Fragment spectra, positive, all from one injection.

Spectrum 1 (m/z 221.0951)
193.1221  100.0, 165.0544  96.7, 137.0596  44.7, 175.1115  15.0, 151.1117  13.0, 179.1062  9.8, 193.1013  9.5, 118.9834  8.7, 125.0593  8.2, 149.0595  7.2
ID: Ion formula C16H13O+; adduct and structure open. A better scan would help confirm this. Retention time: 617 s.

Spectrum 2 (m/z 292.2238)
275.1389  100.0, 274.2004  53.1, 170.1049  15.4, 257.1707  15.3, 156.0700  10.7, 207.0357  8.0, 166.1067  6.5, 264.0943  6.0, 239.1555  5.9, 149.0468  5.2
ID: Best ion formula, uncertain: C16H31NNaO2+. This ion alone may not settle the call. Much of the strong signal is not assigned to this ion. Retention time: 622 s.

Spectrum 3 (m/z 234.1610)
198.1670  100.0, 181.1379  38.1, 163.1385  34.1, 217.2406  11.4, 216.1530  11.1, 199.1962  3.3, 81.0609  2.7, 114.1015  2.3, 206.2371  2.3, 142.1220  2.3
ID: Best ion formula, uncertain: C12H25ClNO+. A better scan would help confirm this. Much of the strong signal is not assigned to this ion. Retention time: 623 s.

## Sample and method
Species: Homo sapiens
Instrument: LTQ Orbitrap Velos
Preparation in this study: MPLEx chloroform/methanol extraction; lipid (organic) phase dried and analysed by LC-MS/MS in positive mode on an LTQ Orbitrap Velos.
Method: lipidomics, positive mode
Material: Calu-3 2B4 cells
Treatment: mock infection
Time: 18 hours
Dataset: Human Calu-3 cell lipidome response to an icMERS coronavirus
